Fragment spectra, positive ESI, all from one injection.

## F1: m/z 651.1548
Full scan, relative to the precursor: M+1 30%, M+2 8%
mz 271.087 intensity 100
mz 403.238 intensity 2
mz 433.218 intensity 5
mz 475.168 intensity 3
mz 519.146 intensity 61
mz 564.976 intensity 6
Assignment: Ion formula C29H31O17+; adduct and structure open. A better scan would help confirm this. Much of the strong signal is not assigned to this ion. Observed at 3895 s. CE 35.

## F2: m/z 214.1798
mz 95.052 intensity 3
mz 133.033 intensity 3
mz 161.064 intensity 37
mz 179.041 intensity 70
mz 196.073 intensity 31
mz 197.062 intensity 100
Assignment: Best ion formula, uncertain: C12H24NO2+. A better scan would help confirm this. Much of the strong signal is not assigned to this ion. Observed at 3896 s. CE 35.

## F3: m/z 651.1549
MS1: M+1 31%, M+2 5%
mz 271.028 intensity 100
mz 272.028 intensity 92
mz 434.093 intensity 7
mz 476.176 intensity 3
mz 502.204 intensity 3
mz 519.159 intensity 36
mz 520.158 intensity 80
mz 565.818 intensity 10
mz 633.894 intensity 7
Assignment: Candidate ion formulas, none certain: C23H32N4O16P+ (score 0.09, explains 76%). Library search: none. Observed at 3908 s. CE 35.

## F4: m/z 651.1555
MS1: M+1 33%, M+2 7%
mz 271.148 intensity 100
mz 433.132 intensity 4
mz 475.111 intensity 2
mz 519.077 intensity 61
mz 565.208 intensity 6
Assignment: Candidate ion formulas, none certain: C21H37N2O17P2+ (score 0.39, explains 89%). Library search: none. Observed at 3924 s. CE 35.

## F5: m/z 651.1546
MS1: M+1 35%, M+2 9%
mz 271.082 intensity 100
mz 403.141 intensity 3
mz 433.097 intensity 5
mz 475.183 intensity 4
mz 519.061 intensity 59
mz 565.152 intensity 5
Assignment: Candidate ion formulas, none certain: C23H32N4O16P+ (score 0.15, explains 93%). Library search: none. Observed at 3953 s. CE 35.

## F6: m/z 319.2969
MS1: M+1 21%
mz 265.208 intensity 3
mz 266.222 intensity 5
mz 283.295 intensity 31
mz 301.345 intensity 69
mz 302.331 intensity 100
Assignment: Best ion formula, uncertain: C20H40NaO+. Much of the strong signal is not assigned to this ion. Observed at 3980 s. CE 35.

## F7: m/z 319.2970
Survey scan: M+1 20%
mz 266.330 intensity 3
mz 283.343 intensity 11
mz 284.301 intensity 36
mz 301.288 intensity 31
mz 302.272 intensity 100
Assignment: Precursor loses NH3 to 302.272, H2O to 301.288. Formula: undetermined. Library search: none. Observed at 3984 s. CE 35.

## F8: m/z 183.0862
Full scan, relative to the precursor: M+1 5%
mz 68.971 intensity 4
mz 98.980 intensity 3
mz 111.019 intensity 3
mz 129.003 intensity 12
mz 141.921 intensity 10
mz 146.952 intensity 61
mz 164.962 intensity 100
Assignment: Best ion formula, uncertain: C6H15O6+. Much of the strong signal is not assigned to this ion. Observed at 4031 s. CE 35.

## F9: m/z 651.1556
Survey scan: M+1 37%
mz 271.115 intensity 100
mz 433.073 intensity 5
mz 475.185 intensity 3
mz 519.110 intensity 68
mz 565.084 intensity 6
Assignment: Candidate ion formulas, none certain: C21H37N2O17P2+ (score 0.36, explains 95%). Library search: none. Observed at 4076 s. CE 35.

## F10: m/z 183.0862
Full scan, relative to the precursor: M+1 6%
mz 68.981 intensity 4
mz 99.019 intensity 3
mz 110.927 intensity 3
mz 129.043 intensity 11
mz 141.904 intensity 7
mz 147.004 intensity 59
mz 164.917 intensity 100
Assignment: Best ion formula, uncertain: C6H15O6+. Much of the strong signal is not assigned to this ion. Observed at 4116 s. CE 35.

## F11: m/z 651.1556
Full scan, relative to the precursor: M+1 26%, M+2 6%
mz 271.066 intensity 100 <C8H15O10+>
mz 433.118 intensity 4
mz 475.111 intensity 3
mz 519.046 intensity 65
mz 565.152 intensity 5
Assignment: Best ion formula, uncertain: C29H31O17+. This spectrum alone may not be enough to confirm it. (p = 0.84). Observed at 4167 s. CE 35.

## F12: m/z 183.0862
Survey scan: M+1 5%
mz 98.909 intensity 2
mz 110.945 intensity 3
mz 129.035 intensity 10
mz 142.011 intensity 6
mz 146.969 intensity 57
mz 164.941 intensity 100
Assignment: Best ion formula, uncertain: C6H15O6+. Much of the strong signal is not assigned to this ion. Observed at 4178 s. CE 35.

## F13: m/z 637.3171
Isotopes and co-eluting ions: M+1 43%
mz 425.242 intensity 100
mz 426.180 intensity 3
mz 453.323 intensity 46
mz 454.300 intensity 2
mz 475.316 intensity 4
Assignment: Candidate ion formulas, none certain: C28H49N2O14+ (score 0.44, explains 89%). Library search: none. Observed at 4181 s. CE 35.

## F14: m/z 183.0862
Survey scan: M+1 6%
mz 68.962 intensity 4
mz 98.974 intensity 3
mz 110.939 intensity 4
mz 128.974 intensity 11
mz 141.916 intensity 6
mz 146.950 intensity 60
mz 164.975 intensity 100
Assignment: Best ion formula, uncertain: C6H15O6+. Much of the strong signal is not assigned to this ion. Observed at 4200 s. CE 35.

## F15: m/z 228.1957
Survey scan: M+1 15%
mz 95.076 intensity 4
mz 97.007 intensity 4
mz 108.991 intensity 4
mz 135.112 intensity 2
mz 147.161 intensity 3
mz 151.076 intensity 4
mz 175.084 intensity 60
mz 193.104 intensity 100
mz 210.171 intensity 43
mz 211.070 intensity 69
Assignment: Best ion formula, uncertain: C13H26NO2+. Much of the strong signal is not assigned to this ion. Observed at 4202 s. CE 35.

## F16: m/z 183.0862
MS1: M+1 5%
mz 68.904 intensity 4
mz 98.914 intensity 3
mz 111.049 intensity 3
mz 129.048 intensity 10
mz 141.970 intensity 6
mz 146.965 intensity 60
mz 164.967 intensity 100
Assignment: Best ion formula, uncertain: C6H15O6+. Much of the strong signal is not assigned to this ion. Observed at 4205 s. CE 35.

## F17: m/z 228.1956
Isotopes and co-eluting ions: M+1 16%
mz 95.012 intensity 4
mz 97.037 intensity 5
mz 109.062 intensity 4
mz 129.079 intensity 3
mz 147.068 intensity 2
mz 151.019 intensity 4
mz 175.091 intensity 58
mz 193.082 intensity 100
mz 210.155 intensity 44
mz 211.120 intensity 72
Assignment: Best ion formula, uncertain: C13H26NO2+. A better scan would help confirm this. Much of the strong signal is not assigned to this ion. Observed at 4206 s. CE 35.

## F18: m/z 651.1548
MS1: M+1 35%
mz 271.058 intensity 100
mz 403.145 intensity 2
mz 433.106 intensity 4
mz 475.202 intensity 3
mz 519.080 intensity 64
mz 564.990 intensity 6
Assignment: Candidate ion formulas, none certain: C23H32N4O16P+ (score 0.09, explains 87%). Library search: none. Observed at 4221 s. CE 35.

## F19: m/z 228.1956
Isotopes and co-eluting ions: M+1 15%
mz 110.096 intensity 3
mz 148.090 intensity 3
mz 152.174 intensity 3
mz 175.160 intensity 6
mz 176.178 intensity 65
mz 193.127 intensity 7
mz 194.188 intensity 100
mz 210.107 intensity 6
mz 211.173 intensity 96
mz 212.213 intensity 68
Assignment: Best ion formula, uncertain: C13H26NO2+. Much of the strong signal is not assigned to this ion. Observed at 4221 s. CE 35.

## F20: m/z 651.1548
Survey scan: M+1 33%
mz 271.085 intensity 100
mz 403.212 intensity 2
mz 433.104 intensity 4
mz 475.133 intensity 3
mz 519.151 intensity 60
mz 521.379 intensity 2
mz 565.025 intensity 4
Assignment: Candidate ion formulas, none certain: C21H37N2O17P2+ (score 0.09, explains 84%). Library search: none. Observed at 4226 s. CE 35.

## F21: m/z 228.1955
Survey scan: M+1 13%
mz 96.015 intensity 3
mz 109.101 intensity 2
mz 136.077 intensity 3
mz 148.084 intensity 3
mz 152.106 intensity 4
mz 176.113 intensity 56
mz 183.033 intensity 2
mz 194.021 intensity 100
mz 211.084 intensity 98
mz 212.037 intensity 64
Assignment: Best ion formula, uncertain: C13H26NO2+. Much of the strong signal is not assigned to this ion. Observed at 4226 s. CE 35.

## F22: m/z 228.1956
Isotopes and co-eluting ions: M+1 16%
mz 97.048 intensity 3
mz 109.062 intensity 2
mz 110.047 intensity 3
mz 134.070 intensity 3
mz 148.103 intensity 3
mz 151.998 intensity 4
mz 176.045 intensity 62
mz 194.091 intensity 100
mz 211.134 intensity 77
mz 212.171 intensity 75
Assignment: Best ion formula, uncertain: C13H26NO2+. Much of the strong signal is not assigned to this ion. Observed at 4231 s. CE 35.

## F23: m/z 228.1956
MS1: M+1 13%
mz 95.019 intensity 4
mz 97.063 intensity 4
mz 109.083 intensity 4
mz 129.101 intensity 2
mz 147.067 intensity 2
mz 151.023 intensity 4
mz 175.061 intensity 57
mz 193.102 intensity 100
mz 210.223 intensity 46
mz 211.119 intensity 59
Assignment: Best ion formula, uncertain: C13H26NO2+. Much of the strong signal is not assigned to this ion. Observed at 4235 s. CE 35.

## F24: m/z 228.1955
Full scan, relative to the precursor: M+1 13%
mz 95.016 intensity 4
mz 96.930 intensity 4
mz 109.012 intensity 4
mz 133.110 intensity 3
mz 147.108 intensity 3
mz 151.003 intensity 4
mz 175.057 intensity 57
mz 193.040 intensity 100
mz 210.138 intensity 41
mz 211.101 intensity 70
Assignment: Best ion formula, uncertain: C13H26NO2+. Much of the strong signal is not assigned to this ion. Observed at 4240 s. CE 35.

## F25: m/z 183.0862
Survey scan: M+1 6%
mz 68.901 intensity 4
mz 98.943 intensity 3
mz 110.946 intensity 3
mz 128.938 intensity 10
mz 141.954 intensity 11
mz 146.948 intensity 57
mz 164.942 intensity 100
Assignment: Best ion formula, uncertain: C6H15O6+. Much of the strong signal is not assigned to this ion. Observed at 4269 s. CE 35.

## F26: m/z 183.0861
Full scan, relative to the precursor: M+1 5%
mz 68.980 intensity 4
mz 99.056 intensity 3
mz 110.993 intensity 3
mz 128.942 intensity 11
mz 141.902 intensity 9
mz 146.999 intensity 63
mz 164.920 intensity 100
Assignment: Best ion formula, uncertain: C6H15O6+. Much of the strong signal is not assigned to this ion. Observed at 4274 s. CE 35.

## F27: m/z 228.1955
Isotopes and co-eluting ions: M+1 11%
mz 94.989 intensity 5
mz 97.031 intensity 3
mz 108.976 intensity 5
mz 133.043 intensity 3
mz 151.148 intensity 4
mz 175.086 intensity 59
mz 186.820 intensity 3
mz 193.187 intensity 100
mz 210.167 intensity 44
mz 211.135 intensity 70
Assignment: Best ion formula, uncertain: C13H26NO2+. A better scan would help confirm this. Much of the strong signal is not assigned to this ion. Observed at 4275 s. CE 35.

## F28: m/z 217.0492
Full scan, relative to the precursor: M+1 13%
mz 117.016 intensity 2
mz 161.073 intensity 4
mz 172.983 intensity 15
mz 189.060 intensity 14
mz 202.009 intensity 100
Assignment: Ion formula C12H9O4+; adduct and structure open. A better scan would help confirm this. Much of the strong signal is not assigned to this ion. Observed at 4288 s. CE 35.

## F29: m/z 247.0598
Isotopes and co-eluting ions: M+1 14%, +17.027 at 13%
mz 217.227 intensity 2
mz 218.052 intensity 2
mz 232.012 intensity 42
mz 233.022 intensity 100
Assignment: Ion formula C13H11O5+; adduct and structure open. A better scan would help confirm this. Much of the strong signal is not assigned to this ion. Observed at 4289 s. CE 35.

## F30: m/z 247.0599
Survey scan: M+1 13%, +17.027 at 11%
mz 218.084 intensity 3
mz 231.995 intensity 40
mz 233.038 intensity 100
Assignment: Ion formula C13H11O5+; adduct and structure open. A better scan would help confirm this. Much of the strong signal is not assigned to this ion. Observed at 4293 s. CE 35.

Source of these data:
Listed for the study as a whole: Petroselinum crispum, blank sample
Acquired on: LTQ-FT (Thermo Fisher Scientific)
Sample metadata: cultivar: Paramount; treatment: greenhouse grown, 15N labeled; organism: Petroselinum crispum
Study: LC-MS analysis of parsley
Accession: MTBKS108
